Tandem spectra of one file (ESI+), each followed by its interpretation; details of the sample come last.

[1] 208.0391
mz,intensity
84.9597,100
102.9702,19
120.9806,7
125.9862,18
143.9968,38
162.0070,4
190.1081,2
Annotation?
Probably not a sample metabolite as such: calcium adduct ion, CaC7H10N3O2+. Estimated probability 0.80. tR 467 s.

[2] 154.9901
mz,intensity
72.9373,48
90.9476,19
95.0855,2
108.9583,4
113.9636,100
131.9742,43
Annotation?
Reads as inorganic or metal-containing ion. Estimated probability 0.80. tR 482 s.

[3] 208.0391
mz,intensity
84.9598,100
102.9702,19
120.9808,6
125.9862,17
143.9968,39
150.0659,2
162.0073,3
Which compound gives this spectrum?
Probably not a sample metabolite as such: calcium adduct ion, CaC7H10N3O2+. Estimated probability 0.80. tR 477 s.

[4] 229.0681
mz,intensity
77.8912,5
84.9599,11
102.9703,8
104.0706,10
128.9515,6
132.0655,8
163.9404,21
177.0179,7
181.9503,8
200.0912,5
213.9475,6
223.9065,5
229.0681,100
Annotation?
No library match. No confident formula. tR 476 s.

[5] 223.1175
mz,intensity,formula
73.0286,100,C3H5O2+ loss of C6H14O4
89.0597,53,C4H9O2+ loss of C5H10O4
107.0703,3,
113.9636,9,
131.9744,4,
133.0859,20,
141.9586,9,
151.0966,3,
155.9747,8,
156.9822,3,
159.9691,10,
177.9566,5,
195.1227,10,C8H19O5+ loss of CO
200.9725,8,
Best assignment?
[M+H]+ of C9H18O6, probably 2-[2-[2-(2-hydroxyethoxy)ethoxy]ethoxy]ethyl formate, O=COCCOCCOCCOCCO. Estimated probability 0.77. tR 481 s.
Chance of each structure for C9H18O6 [M+H]+: 2-[2-[2-(2-hydroxyethoxy)ethoxy]ethoxy]ethyl formate, O=COCCOCCOCCOCCO (0.77) | none of these (0.23)

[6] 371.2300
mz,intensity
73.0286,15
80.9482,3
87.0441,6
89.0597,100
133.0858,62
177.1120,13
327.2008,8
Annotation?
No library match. No confident formula. By mass alone: 89.0597 C4H9O2+, 87.0441 C4H7O2+, 73.0286 C3H5O2+. tR 470 s.

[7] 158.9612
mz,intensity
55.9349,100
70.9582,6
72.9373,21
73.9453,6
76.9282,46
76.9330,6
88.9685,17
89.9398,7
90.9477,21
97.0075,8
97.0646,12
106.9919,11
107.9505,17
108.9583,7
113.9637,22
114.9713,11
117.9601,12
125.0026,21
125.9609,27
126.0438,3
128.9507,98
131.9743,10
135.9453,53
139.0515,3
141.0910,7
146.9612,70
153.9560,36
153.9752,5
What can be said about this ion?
Reads as inorganic or metal-containing ion. Estimated probability 0.80. tR 474 s.

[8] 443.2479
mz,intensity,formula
73.0286,100,C3H5O2+
80.9479,5,
87.0444,5,C4H7O2+
89.0597,71,C4H9O2+
117.0545,2,
133.0858,40,
177.1131,6,C8H17O4+
205.1079,2,
Annotation?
Likely formula C19H38O11 ([M+H]+, ion C19H39O11+). Estimated probability 0.76. tR 485 s.
Chance of each structure for C19H38O11 [M+H]+: O=COCCOCCOCCOCCOCCOCCOCCOCCOCCO (in silico) (0.17) | O=C(O)CCOCCOCCOCCOCCOCCOCCOCCOCCO (0.05) | none of these (0.78)

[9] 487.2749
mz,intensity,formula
73.0286,100,C3H5O2+
80.9480,12,
87.0439,4,
89.0597,79,C4H9O2+
120.0630,3,
133.0859,34,
177.1126,5,C8H17O4+
238.9750,2,
267.7309,3,
389.9321,4,
429.0185,3,
What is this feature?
Tentative composition C21H43O12+. Estimated probability 0.54. tR 475 s.
Chance of each structure for C21H42O12 [M+H]+: O=COCCOCCOCCOCCOCCOCCOCCOCCOCCOCCO (in silico) (0.14) | none of these (0.86)

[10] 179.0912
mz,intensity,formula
56.9652,24,
73.0286,100,C3H5O2+ loss of C4H10O3
85.0284,5,C4H5O2+ loss of C3H10O3
89.0597,12,C4H9O2+ loss of C3H6O3
91.0544,3,
97.9912,13,
105.0337,2,
116.0018,8,
119.0491,5,
121.0648,2,
127.0389,3,
128.9507,2,
155.9744,5,
Which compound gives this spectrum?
Tentative composition C7H15O5+. Estimated probability 0.63. tR 483 s.
Chance of each structure for C7H14O5 [M+H]+: 2-[2-(2-hydroxyethoxy)ethoxy]ethyl formate, O=COCCOCCOCCO (0.23) | none of these (0.77)

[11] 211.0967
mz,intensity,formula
59.0497,3,
80.9481,17,
84.9599,3,
85.0274,2,
87.0441,56,C4H7O2+ loss of C7H8O2
88.9527,8,
89.0596,17,C4H9O2+ loss of C7H6O2
93.0697,3,
99.0441,4,
105.0335,55,C7H5O+ loss of C4H10O3
106.0374,2,
106.9632,4,
107.0701,2,
109.1017,2,
124.9738,2,
129.9798,2,
133.0856,3,
147.9452,2,
149.0597,100,C9H9O2+ loss of C2H6O2
150.0647,4,
165.1287,2,
168.0766,20,
169.0797,5,
175.0964,21,
176.1004,3,
194.0814,5,
195.1226,9,
Which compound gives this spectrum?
Tentatively 2-(2-Hydroxyethoxy)ethyl benzoate, O=C(OCCOCCO)c1ccccc1 or a related isomer (C11H14O4, [M+H]+). Estimated probability 0.52. tR 466 s.
Chance of each structure for C11H14O4 [M+H]+: 2-(2-Hydroxyethoxy)ethyl benzoate, O=C(OCCOCCO)c1ccccc1 (0.40) | none of these (0.60)

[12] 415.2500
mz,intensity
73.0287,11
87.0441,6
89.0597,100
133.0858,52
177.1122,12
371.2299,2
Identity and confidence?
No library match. Candidate ion formulas, none certain: C22H39O5S+ (score 0.38, explains 88%). By mass alone: 89.0597 C4H9O2+, 87.0441 C4H7O2+, 73.0287 C3H5O2+. tR 477 s.

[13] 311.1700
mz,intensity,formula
73.0286,87,C3H5O2+
80.9479,5,
89.0596,100,C4H9O2+
133.0858,45,
177.1120,10,C8H17O4+ loss of C5H10O4
239.1488,7,C10H23O6+ loss of C3H4O2
283.1737,9,C12H27O7+ loss of CO
Annotation?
[M+H]+ of C13H26O8, probably O=COCCOCCOCCOCCOCCOCCO. Estimated probability 0.71. tR 465 s.
Chance of each structure for C13H26O8 [M+H]+: O=COCCOCCOCCOCCOCCOCCO (0.71) | O=C(O)CCOCCOCCOCCOCCOCCO (0.03) | none of these (0.26)

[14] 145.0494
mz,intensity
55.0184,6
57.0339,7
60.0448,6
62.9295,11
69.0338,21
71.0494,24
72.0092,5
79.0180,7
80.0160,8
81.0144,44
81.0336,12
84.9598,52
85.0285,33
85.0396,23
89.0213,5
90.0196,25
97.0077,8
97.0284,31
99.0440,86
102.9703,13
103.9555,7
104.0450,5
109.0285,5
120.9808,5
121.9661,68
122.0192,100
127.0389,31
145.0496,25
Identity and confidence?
Tentative composition C6H9O4+. Some main peaks are unassigned, so the spectrum may be mixed. tR 479 s.

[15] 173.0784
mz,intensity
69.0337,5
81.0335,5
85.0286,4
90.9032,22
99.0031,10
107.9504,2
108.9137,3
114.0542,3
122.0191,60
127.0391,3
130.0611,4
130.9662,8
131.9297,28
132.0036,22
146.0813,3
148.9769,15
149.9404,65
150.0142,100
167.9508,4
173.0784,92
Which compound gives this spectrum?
Tentative composition C6H14NaO4+. This scan alone may not settle the call. Some main peaks are unassigned, so the spectrum may be mixed. tR 473 s.

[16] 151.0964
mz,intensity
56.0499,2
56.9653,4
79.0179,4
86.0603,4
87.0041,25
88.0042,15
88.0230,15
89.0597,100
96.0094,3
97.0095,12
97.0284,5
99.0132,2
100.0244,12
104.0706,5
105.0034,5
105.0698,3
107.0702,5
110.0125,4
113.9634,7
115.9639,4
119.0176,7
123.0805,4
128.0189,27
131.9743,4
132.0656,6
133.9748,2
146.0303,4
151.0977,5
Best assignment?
Tentatively Triethylene glycol, OCCOCCOCCO or a related isomer (C6H14O4, [M+H]+). Some main peaks are unassigned, so the spectrum may be mixed. tR 471 s.

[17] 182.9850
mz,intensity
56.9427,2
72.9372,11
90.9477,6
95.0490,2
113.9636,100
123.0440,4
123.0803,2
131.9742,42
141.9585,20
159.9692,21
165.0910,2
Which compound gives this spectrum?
Reads as inorganic or metal-containing ion. Estimated probability 0.80. tR 469 s.

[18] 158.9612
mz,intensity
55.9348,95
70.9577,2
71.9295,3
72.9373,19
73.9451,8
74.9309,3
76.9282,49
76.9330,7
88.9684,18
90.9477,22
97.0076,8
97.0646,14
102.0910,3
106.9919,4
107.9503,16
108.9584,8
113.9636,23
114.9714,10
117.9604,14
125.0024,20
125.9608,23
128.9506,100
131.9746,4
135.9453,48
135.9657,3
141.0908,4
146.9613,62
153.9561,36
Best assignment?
Reads as inorganic or metal-containing ion. Estimated probability 0.80. tR 484 s.

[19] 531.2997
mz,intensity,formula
73.0287,100,C3H5O2+
80.9480,33,
89.0597,72,C4H9O2+
133.0858,37,
172.8034,6,
247.9964,8,
430.3355,7,
448.5264,7,
Identity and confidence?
Tentative composition C23H47O13+. Estimated probability 0.70. tR 482 s.
Chance of each structure for C23H46O13 [M+H]+: O=C(O)CCOCCOCCOCCOCCOCCOCCOCCOCCOCCOCCO (0.11) | O=COCCOCCOCCOCCOCCOCCOCCOCCOCCOCCOCCO (in silico) (0.07) | COC(=O)COCCOCCOCCOCCOCCOCCOCCOCCOCCOCCO (0.06) | none of these (0.76)

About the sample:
Instrument: Q Exactive
Run type: blank
Method: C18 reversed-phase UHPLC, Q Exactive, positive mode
Dataset: EMP 500 Metabolomics
Repository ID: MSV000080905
